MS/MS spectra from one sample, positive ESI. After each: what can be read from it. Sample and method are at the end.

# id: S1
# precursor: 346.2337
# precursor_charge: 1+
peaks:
(69.070; 0.041) <C5H9+>; (70.065; 0.053) <C4H8N+>; (84.081; 0.073) <C5H10N+>; (86.096; 1.000) <C5H12N+>; (199.180; 0.270) <C11H23N2O+>
(215.139; 0.035); (227.175; 0.168) <C12H23N2O2+>; (233.149; 0.033)
Call: Tentatively Leu-Leu-Thr, CC(C)CC(N)C(=O)NC(CC(C)C)C(=O)NC(C(=O)O)C(C)O or a related isomer (C16H31N3O5, [M+H]+). Likely class: Polypeptides. Elutes at 210 s.

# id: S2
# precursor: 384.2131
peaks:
(70.065; 0.190) <C4H8N+>; (72.081; 0.137) <C4H10N+>; (84.081; 0.120) <C5H10N+>; (86.096; 0.161) <C5H12N+>; (95.060; 0.123) <C5H7N2+>
(110.071; 0.643) <C5H8N3+>; (120.081; 0.104) <C8H10N+>; (293.185; 0.100) <C16H25N2O3+ (loss of C2H5NO3)>; (338.207; 0.317) <C17H28N3O4+ (loss of CH2O2)>; (384.212; 1.000) <C18H30N3O6+ precursor>
Call: Likely formula C18H29N3O6 ([M+H]+, ion C18H30N3O6+). Elutes at 211 s.
Ranked candidates for C18H29N3O6 [M+H]+: O=C(O)CCCCCCCCCC(O)C(=O)NC(Cc1cnc[nH]1)C(=O)O (in silico) (12%); O=C(CCCCCCCC(=O)OCCCO)NC(Cc1c[nH]cn1)C(=O)O (in silico) (3%); none of these (85%)

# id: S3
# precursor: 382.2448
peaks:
(70.065; 0.249) <C4H8N+>; (83.060; 0.090) <C4H7N2+>; (84.081; 0.179) <C5H10N+>; (86.096; 0.247) <C5H12N+>; (110.071; 1.000) <C5H8N3+>
(120.081; 0.065) <C8H10N+>; (178.134; 0.280) <C10H16N3+>; (223.155; 0.290) <C11H19N4O+>; (251.150; 0.329) <C12H19N4O2+>; (382.242; 0.199) <C18H32N5O4+ precursor>
Call: Tentatively CCC(C)C(N)C(=O)NC(Cc1cnc[nH]1)C(=O)NC(CC(C)C)C(=O)O or a related isomer (C18H31N5O4, [M+H]+). Likely class: Polypeptides. Elutes at 211 s.
Ranked candidates for C18H31N5O4 [M+H]+: CC(C)CC(N)C(=O)NC(Cc1cnc[nH]1)C(=O)NC(CC(C)C)C(=O)O (15%); CCC(C)C(NC(=O)C(Cc1cnc[nH]1)NC(=O)C(N)CC(C)C)C(=O)O (9%); CCC(C)C(N)C(=O)NC(Cc1cnc[nH]1)C(=O)NC(CC(C)C)C(=O)O (5%); CCC(C)C(N)C(=O)NC(Cc1cnc[nH]1)C(=O)NC(C(=O)O)C(C)CC (4%); none of these (67%)

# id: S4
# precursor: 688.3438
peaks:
(70.065; 0.663) <C4H8N+>; (72.081; 0.282) <C4H10N+>; (84.044; 0.418) <C4H6NO+>; (84.081; 0.720) <C5H10N+>; (86.096; 0.940) <C5H12N+>
(88.039; 0.325) <C3H6NO2+>; (102.055; 0.448) <C4H8NO2+>; (114.055; 0.434) <C5H8NO2+>; (129.102; 0.370) <C6H13N2O+>; (688.345; 1.000) <C28H50N9O9S+ precursor>
Call: Best ion formula, uncertain: C28H50N9O9S+. Another ion of the same compound would help confirm this. Elutes at 212 s.

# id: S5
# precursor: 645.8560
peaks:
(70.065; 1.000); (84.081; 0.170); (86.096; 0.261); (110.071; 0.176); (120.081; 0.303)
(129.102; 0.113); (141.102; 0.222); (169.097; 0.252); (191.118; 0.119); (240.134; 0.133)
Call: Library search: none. No confident formula. Small ions: 169.097 C8H13N2O2+, 141.102 C7H13N2O+, 129.102 C6H13N2O+, 120.081 C8H10N+, 110.071 C5H8N3+, 86.096 C5H12N+, 84.081 C5H10N+, 70.065 C4H8N+. Possible markers: 120.081 (phenylalanine immonium), 110.071 (histidine immonium), 86.096 (leucine or isoleucine immonium). Elutes at 213 s.

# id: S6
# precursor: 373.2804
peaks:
(70.065; 0.117) <C4H8N+>; (72.081; 0.054) <C4H10N+>; (84.081; 1.000) <C5H10N+>; (86.096; 0.213) <C5H12N+>; (101.107; 0.047) <C5H13N2+>
(114.066; 0.052) <C4H8N3O+>; (129.102; 0.567) <C6H13N2O+>; (197.165; 0.045) <C11H21N2O+>; (242.185; 0.079) <C12H24N3O2+>; (373.280; 0.345) <C18H37N4O4+ precursor>
Call: Tentatively Leu-Lys-Leu, CC(C)CC(N)C(=O)NC(CCCCN)C(=O)NC(CC(C)C)C(=O)O or a related isomer (C18H36N4O4, [M+H]+). Likely class: Polypeptides. Elutes at 214 s.

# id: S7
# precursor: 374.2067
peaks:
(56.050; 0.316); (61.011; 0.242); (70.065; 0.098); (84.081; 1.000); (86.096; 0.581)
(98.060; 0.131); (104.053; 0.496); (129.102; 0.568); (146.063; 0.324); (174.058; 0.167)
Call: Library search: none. Formula candidates: C20H28N3O4+ (score 0.17, explains 65%). Small ions: 129.102 C6H13N2O+, 98.060 C5H8NO+, 86.096 C5H12N+, 84.081 C5H10N+, 70.065 C4H8N+, 56.050 C3H6N+. Possible markers: 86.096 (leucine or isoleucine immonium), 84.081 (lysine or pipecolate immonium). Elutes at 214 s.

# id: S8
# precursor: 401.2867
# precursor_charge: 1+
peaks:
(60.056; 0.102); (70.065; 1.000) <C4H8N+>; (72.081; 0.060) <C4H10N+>; (84.081; 0.078) <C5H10N+>; (86.096; 0.227) <C5H12N+>
(112.087; 0.206) <C5H10N3+>; (225.171; 0.134) <C11H21N4O+>; (229.154; 0.089) <C11H21N2O3+>; (288.203; 0.067) <C12H26N5O3+>; (401.286; 0.844) <C18H37N6O4+ precursor>
Call: Tentatively Arg-Ile-Ile, CCC(C)C(NC(=O)C(NC(=O)C(N)CCCN=C(N)N)C(C)CC)C(=O)O or a related isomer (C18H36N6O4, [M+H]+). Likely class: Polypeptides. Elutes at 215 s.
Ranked candidates for C18H36N6O4 [M+H]+: Arg-Ile-Ile, CCC(C)C(NC(=O)C(NC(=O)C(N)CCCN=C(N)N)C(C)CC)C(=O)O (10%); Arg-Leu-Leu, CC(C)CC(NC(=O)C(CC(C)C)NC(=O)C(N)CCCN=C(N)N)C(=O)O (5%); Arg-Leu-Ile, CCC(C)C(NC(=O)C(CC(C)C)NC(=O)C(N)CCCN=C(N)N)C(=O)O (4%); none of these (81%)

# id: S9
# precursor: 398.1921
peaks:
(55.054; 0.087) <C4H7+>; (70.065; 0.113) <C4H8N+>; (83.060; 0.064) <C4H7N2+>; (86.096; 0.055) <C5H12N+>; (95.060; 0.062) <C5H7N2+>
(110.071; 0.262) <C5H8N3+>; (316.165; 0.177) <C17H22N3O3+ (loss of CH6O4)>; (334.175; 0.173) <C17H24N3O4+ (loss of CH2O2 + H2O)>; (352.186; 0.492) <C17H26N3O5+ (loss of CH2O2)>; (398.191; 1.000) <C18H28N3O7+ precursor>
Call: Best ion formula, uncertain: C18H28N3O7+. Elutes at 215 s.

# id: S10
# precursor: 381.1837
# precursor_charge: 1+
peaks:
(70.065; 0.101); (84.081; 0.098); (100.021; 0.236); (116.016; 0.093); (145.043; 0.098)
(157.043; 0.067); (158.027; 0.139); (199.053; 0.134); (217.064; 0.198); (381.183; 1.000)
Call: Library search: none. Formula candidates: C19H29N2O4S+ (score 0.64, explains 94%). Top candidate: [M+H]+ of C19H28N2O4S. Assuming C19H29N2O4S+: main product ions: 217.064 C8H13N2O3S+, 158.027 C6H8NO2S+, 157.043 C6H9N2OS+, 145.043 C5H9N2OS+, 116.016 C4H6NOS+, 100.021 C4H6NS+, 84.081 C5H10N+, 70.065 C4H8N+. Elutes at 216 s.

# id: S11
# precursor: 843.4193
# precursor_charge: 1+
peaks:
(70.065; 1.000) <C4H8N+>; (84.044; 0.204) <C4H6NO+>; (102.055; 0.528) <C4H8NO2+>; (169.097; 0.380) <C8H13N2O2+>; (187.108; 0.269) <C8H15N2O3+>
(240.134; 0.216) <C11H18N3O3+>; (241.081; 0.384) <C10H13N2O5+>; (330.130; 0.309); (401.166; 0.485); (426.234; 0.217)
Call: Best ion formula, uncertain: C35H59N10O14+. Another ion of the same compound would help confirm this. Elutes at 216 s.

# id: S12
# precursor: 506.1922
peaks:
(70.065; 0.378) <C4H8N+>; (72.081; 0.437) <C4H10N+>; (84.081; 0.337) <C5H10N+>; (86.096; 0.680) <C5H12N+>; (119.073; 0.822) <C8H9N+•>
(136.076; 0.318) <C8H10NO+>; (155.081; 0.481) <C7H11N2O2+>; (212.103; 0.438) <C9H14N3O3+>; (269.128; 0.428) <C16H17N2O2+>; (315.133; 1.000) <C17H19N2O4+>
Call: Best ion formula, uncertain: C27H28N3O7+. Likely class: Carboxylic acids and derivatives. Elutes at 216 s.
Ranked candidates for C27H27N3O7 [M+H]+: NC1Cc2ccc(O)c(c2)Oc2ccc(cc2)CC(C(=O)O)NC(=O)C(Cc2ccc(O)cc2)NC1=O (in silico) (12%); none of these (88%)

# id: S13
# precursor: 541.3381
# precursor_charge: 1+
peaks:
(70.065; 0.098) <C4H8N+>; (84.081; 0.178) <C5H10N+>; (107.049; 0.121) <C7H7O+>; (112.112; 0.310) <C7H14N+>; (129.138; 0.132) <C7H17N2+>
(155.118; 0.080) <C8H15N2O+>; (163.075; 0.194) <C10H11O2+>; (191.070; 0.916) <C11H11O3+>; (248.127; 0.120) <C14H18NO3+>; (541.337; 1.000) <C30H45N4O5+ precursor>
Call: Likely formula C30H44N4O5 ([M+H]+, ion C30H45N4O5+). Elutes at 217 s.

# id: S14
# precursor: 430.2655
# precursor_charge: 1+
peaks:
(55.054; 0.057) <C4H7+>; (70.065; 0.079) <C4H8N+>; (72.081; 1.000) <C4H10N+>; (86.096; 0.060) <C5H12N+>; (115.086; 0.107) <C5H11N2O+>
(143.081; 0.125) <C6H11N2O2+>; (189.123; 0.125) <C8H17N2O3+>; (197.128; 0.071) <C10H17N2O2+>; (242.149; 0.233) <C11H20N3O3+>; (341.218; 0.071) <C16H29N4O4+ (loss of C3H7NO2)>
Call: Likely formula C19H35N5O6 ([M+H]+, ion C19H36N5O6+). Elutes at 218 s.

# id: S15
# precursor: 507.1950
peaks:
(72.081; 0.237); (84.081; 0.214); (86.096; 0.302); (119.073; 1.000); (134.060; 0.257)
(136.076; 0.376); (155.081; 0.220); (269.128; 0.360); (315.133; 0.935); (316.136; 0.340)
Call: Best ion formula, uncertain: C27H28N3O7+. What was isolated is the M+1 isotope of that ion. Elutes at 218 s.

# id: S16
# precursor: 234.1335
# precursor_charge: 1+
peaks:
(72.044; 0.106) <C3H6NO+>; (85.065; 0.070) <C5H9O+>; (87.044; 0.052) <C4H7O2+>; (88.039; 0.110) <C3H6NO2+>; (104.070; 1.000) <C4H10NO2+>
(124.076; 0.079) <C7H10NO+>; (184.097; 0.065) <C9H14NO3+ (loss of CH6O2)>; (202.107; 0.099) <C9H16NO4+ (loss of CH4O)>; (216.123; 0.119) <C10H18NO4+ (loss of H2O)>; (234.134; 0.190) <C10H20NO5+ precursor>
Call: [M+H]+ of C10H19NO5; best candidate, uncertain: Methyl pantothenate, COC(=O)CCNC(=O)C(O)C(C)(C)CO. Likely class: Carboxylic acids and derivatives. Elutes at 218 s.
Ranked candidates for C10H19NO5 [M+H]+: Methyl pantothenate, COC(=O)CCNC(=O)C(O)C(C)(C)CO (65%); none of these (35%)

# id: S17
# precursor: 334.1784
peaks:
(70.065; 0.735) <C4H8N+>; (84.044; 0.268) <C4H6NO+>; (86.096; 0.694) <C5H12N+>; (118.065; 0.152) <C8H8N+>; (146.060; 0.558) <C9H8NO+>
(157.133; 0.403) <C8H17N2O+>; (159.091; 0.125) <C10H11N2+>; (185.128; 0.181) <C9H17N2O2+>; (188.070; 1.000); (205.097; 0.266) <C11H13N2O2+>
Call: Likely formula C14H27N3O4S ([M+H]+, ion C14H28N3O4S+). Elutes at 219 s.
Ranked candidates for C14H27N3O4S [M+H]+: Ala-Ile-Met, CCC(C)C(NC(=O)C(C)N)C(=O)NC(CCSC)C(=O)O (47%); none of these (53%)

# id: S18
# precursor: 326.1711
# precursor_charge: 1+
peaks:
(70.065; 0.753) <C4H8N+>; (71.085; 0.161) <C5H11+>; (95.060; 0.079) <C5H7N2+>; (110.071; 0.320) <C5H8N3+>; (116.071; 0.160) <C5H10NO2+>
(183.149; 0.242) <C10H19N2O+>; (211.144; 0.170) <C11H19N2O2+>; (262.155; 0.092) <C14H20N3O2+ (loss of CH2O2 + H2O)>; (280.165; 0.898) <C14H22N3O3+ (loss of CH2O2)>; (326.170; 1.000) <C15H24N3O5+ precursor>
Call: Best ion formula, uncertain: C15H24N3O5+. This scan alone may not settle the call. Elutes at 220 s.

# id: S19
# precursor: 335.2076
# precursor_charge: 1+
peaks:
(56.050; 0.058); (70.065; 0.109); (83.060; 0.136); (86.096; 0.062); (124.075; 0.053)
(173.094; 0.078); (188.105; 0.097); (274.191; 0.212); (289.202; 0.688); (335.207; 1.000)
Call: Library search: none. Formula candidates: C17H27N4O3+ (score 0.76, explains 97%). Top candidate: [M+H]+ of C17H26N4O3. Assuming C17H27N4O3+: main product ions: 289.202 C16H25N4O+, 274.191 C16H24N3O+, 124.075 C7H10NO+, 86.096 C5H12N+, 83.060 C4H7N2+, 70.065 C4H8N+, 56.050 C3H6N+. Mass differences fit CH2O2 to 289.202. Elutes at 221 s.

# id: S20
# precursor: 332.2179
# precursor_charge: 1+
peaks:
(56.050; 0.086) <C3H6N+>; (72.081; 0.498) <C4H10N+>; (74.060; 0.309) <C3H8NO+>; (86.096; 0.282) <C5H12N+>; (101.071; 0.248) <C4H9N2O+>
(128.107; 0.148) <C7H14NO+>; (129.102; 0.069) <C6H13N2O+>; (173.128; 1.000) <C8H17N2O2+>; (187.144; 0.120) <C9H19N2O2+>; (201.123; 0.409) <C9H17N2O3+>
Call: Likely formula C15H29N3O5 ([M+H]+, ion C15H30N3O5+). Elutes at 222 s.
Ranked candidates for C15H29N3O5 [M+H]+: Thr-Val-Leu, CC(C)CC(NC(=O)C(NC(=O)C(N)C(C)O)C(C)C)C(=O)O (20%); Thr-Val-Ile, CCC(C)C(NC(=O)C(NC(=O)C(N)C(C)O)C(C)C)C(=O)O (14%); none of these (66%)

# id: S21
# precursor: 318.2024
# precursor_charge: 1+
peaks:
(60.044; 0.270) <C2H6NO+>; (72.081; 0.622) <C4H10N+>; (86.096; 0.470) <C5H12N+>; (87.055; 0.177) <C3H7N2O+>; (114.091; 0.162) <C6H12NO+>
(132.102; 0.063) <C6H14NO2+>; (159.113; 1.000) <C7H15N2O2+>; (173.128; 0.365) <C8H17N2O2+>; (187.107; 0.409) <C8H15N2O3+>; (201.123; 0.148) <C9H17N2O3+>
Call: Tentatively Ser-Val-Leu, CC(C)CC(NC(=O)C(NC(=O)C(N)CO)C(C)C)C(=O)O or a related isomer (C14H27N3O5, [M+H]+). Likely class: Carboxylic acids and derivatives. Elutes at 222 s.
Ranked candidates for C14H27N3O5 [M+H]+: Ser-Val-Ile, CCC(C)C(NC(=O)C(NC(=O)C(N)CO)C(C)C)C(=O)O (20%); Ser-Val-Leu, CC(C)CC(NC(=O)C(NC(=O)C(N)CO)C(C)C)C(=O)O (15%); Ser-Leu-Val, CC(C)CC(NC(=O)C(N)CO)C(=O)NC(C(=O)O)C(C)C (7%); none of these (58%)

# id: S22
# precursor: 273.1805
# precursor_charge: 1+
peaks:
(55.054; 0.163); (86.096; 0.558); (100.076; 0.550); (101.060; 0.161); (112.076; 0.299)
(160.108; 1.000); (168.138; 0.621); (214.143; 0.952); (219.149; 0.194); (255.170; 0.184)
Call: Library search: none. No confident formula. Mass differences fit H2O to 255.170, 3 H2O to 219.149. Small ions: 168.138 C10H18NO+, 112.076 C6H10NO+, 101.060 C5H9O2+, 100.076 C5H10NO+, 86.096 C5H12N+, 55.054 C4H7+. Possible markers: 86.096 (leucine or isoleucine immonium). Elutes at 222 s.

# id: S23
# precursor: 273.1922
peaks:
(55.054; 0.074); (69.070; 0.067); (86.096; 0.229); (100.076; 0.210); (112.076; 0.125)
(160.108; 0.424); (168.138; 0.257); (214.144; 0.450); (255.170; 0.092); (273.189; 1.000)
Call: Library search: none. Formula candidates: C12H25N4O3+ (score 0.82, explains 79%). Top candidate: [M+H]+ of C12H24N4O3. Assuming C12H25N4O3+: fragments: 214.144 C11H20NO3+, 168.138 C10H18NO+, 160.108 C6H14N3O2+, 112.076 C6H10NO+, 100.076 C5H10NO+, 86.096 C5H12N+, 69.070 C5H9+, 55.054 C4H7+. Elutes at 223 s.

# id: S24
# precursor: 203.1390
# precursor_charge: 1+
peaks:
(86.096; 1.000) <C5H12N+>; (143.118; 0.335) <C7H15N2O+ (loss of C2H4O2)>; (146.117; 0.347) <C7H16NO2+ (loss of C2H3NO)>; (171.113; 0.030); (203.138; 0.034) <C9H19N2O3+ precursor>
Call: Tentatively methyl (2S)-2-[(2-aminoacetyl)amino]-4-methylpentanoate, COC(=O)C(CC(C)C)NC(=O)CN or a related isomer (C9H18N2O3, [M+H]+). Likely class: Carboxylic acids and derivatives. Elutes at 224 s.
Ranked candidates for C9H18N2O3 [M+H]+: methyl (2S)-2-[(2-aminoacetyl)amino]-4-methylpentanoate, COC(=O)C(CC(C)C)NC(=O)CN (66%); methyl (2S,3S)-2-[(2-aminoacetyl)amino]-3-methylpentanoate, CCC(C)C(NC(=O)CN)C(=O)OC (3%); none of these (31%)

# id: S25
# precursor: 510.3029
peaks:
(70.065; 0.115) <C4H8N+>; (83.060; 0.074) <C4H7N2+>; (84.081; 0.073) <C5H10N+>; (86.096; 0.223) <C5H12N+>; (110.071; 1.000) <C5H8N3+>
(178.134; 0.198) <C10H16N3+>; (223.155; 0.234) <C11H19N4O+>; (242.149; 0.074) <C11H20N3O3+>; (251.150; 0.339) <C12H19N4O2+>; (510.303; 0.338) <C23H40N7O6+ precursor>
Call: Likely formula C23H39N7O6 ([M+H]+, ion C23H40N7O6+). Elutes at 225 s.

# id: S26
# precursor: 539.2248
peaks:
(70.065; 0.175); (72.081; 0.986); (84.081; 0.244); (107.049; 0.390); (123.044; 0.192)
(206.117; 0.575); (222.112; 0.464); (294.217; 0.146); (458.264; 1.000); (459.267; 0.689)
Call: Likely formula C25H35N3O8S ([M+H]+, ion C25H36N3O8S+). What was isolated is the M+1 isotope of that ion. Elutes at 226 s.

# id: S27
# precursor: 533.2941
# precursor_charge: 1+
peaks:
(60.044; 0.126) <C2H6NO+>; (70.065; 0.612) <C4H8N+>; (72.081; 1.000) <C4H10N+>; (84.081; 0.210) <C5H10N+>; (86.096; 0.573) <C5H12N+>
(129.102; 0.195) <C6H13N2O+>; (173.128; 0.268) <C8H17N2O2+>; (201.123; 0.113) <C9H17N2O3+>; (426.234; 0.117) <C19H32N5O6+>; (444.245; 0.101) <C19H34N5O7+ (loss of C3H7NO2)>
Call: Best ion formula, uncertain: C22H41N6O9+. Elutes at 227 s.

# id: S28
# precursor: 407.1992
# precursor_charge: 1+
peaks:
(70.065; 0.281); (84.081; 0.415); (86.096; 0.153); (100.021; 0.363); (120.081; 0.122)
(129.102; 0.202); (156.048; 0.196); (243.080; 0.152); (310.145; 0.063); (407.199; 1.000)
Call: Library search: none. Formula candidates: C21H31N2O4S+ (score 0.61, explains 97%). Top candidate: [M+H]+ of C21H30N2O4S. Assuming C21H31N2O4S+: peaks explained: 310.145 C19H20NO3+, 243.080 C10H15N2O3S+, 156.048 C7H10NOS+, 129.102 C6H13N2O+, 120.081 C8H10N+, 100.021 C4H6NS+, 86.096 C5H12N+, 84.081 C5H10N+, 70.065 C4H8N+. Elutes at 228 s.

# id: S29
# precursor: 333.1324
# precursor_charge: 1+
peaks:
(72.081; 0.187); (123.044; 0.904) <C7H7O2+>; (145.065; 0.494) <C10H9O+>; (149.060; 1.000) <C9H9O2+>; (161.060; 0.257) <C10H9O2+>
(179.070; 0.154) <C10H11O3+>; (187.075; 0.274) <C12H11O2+>; (205.085; 0.197) <C12H13O3+>; (279.101; 0.403) <C18H15O3+ (loss of 3 H2O)>; (297.112; 0.958) <C18H17O4+ (loss of 2 H2O)>
Call: Best ion formula, uncertain: C18H21O6+. This scan alone may not settle the call. Elutes at 229 s.

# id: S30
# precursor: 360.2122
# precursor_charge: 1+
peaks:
(70.065; 1.000) <C4H8N+>; (72.081; 0.564) <C4H10N+>; (86.096; 0.369) <C5H12N+>; (116.070; 0.154) <C5H10NO2+>; (120.081; 0.138) <C8H10N+>
(201.123; 0.181) <C9H17N2O3+>; (213.124; 0.105) <C10H17N2O3+>; (217.133; 0.144) <C13H17N2O+>; (229.118; 0.267) <C10H17N2O4+>; (245.128; 0.129) <C14H17N2O2+>
Call: Likely formula C16H29N3O6 ([M+H]+, ion C16H30N3O6+). Elutes at 230 s.
Ranked candidates for C16H29N3O6 [M+H]+: Val-Glu-Ile, CCC(C)C(NC(=O)C(CCC(=O)O)NC(=O)C(N)C(C)C)C(=O)O (7%); Glu-Val-Ile, CCC(C)C(NC(=O)C(NC(=O)C(N)CCC(=O)O)C(C)C)C(=O)O (3%); none of these (90%)

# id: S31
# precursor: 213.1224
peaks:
(70.065; 1.000) <C4H8N+>; (86.096; 0.045) <C5H12N+>; (88.075; 0.031); (116.071; 0.138) <C5H10NO2+ (loss of C5H7NO)>; (213.123; 0.246) <C10H17N2O3+ precursor>
Call: Tentatively Pro-Pro, O=C(O)C1CCCN1C(=O)C1CCCN1 or a related isomer (C10H16N2O3, [M+H]+). Likely class: Carboxylic acids and derivatives. Elutes at 231 s.
Ranked candidates for C10H16N2O3 [M+H]+: Pro-Pro, O=C(O)C1CCCN1C(=O)C1CCCN1 (59%); none of these (41%)

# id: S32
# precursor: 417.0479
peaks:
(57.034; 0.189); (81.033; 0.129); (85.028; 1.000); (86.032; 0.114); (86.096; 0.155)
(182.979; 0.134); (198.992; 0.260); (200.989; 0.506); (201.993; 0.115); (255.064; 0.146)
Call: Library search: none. No confident formula. Small ions: 86.096 C5H12N+, 85.028 C4H5O2+, 81.033 C5H5O+, 57.034 C3H5O+. Possible markers: 86.096 (leucine or isoleucine immonium). Elutes at 231 s.

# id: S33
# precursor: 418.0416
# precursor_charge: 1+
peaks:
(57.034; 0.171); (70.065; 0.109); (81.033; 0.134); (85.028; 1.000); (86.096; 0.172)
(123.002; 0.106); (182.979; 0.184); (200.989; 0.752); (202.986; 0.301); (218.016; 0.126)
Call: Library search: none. No confident formula. Small ions: 86.096 C5H12N+, 85.028 C4H5O2+, 81.033 C5H5O+, 70.065 C4H8N+, 57.034 C3H5O+. Possible markers: 86.096 (leucine or isoleucine immonium). Elutes at 232 s.

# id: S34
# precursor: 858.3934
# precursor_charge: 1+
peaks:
(70.065; 0.402) <C4H8N+>; (72.081; 0.156) <C4H10N+>; (84.044; 0.139) <C4H6NO+>; (84.081; 0.137) <C5H10N+>; (86.096; 0.177) <C5H12N+>
(110.071; 1.000) <C5H8N3+>; (155.093; 0.248) <C6H11N4O+>; (249.098; 0.105); (266.125; 0.145) <C11H16N5O3+>; (858.388; 0.272) <C35H60N11O10S2+ precursor>
Call: Best ion formula, uncertain: C35H60N11O10S2+. Elutes at 233 s.

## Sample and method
Organism: Mus musculus
Acquired on: Q Exactive
Sample: extract: 70% methanol; material: cecum
Study: BAAT knockout mouse metabolome
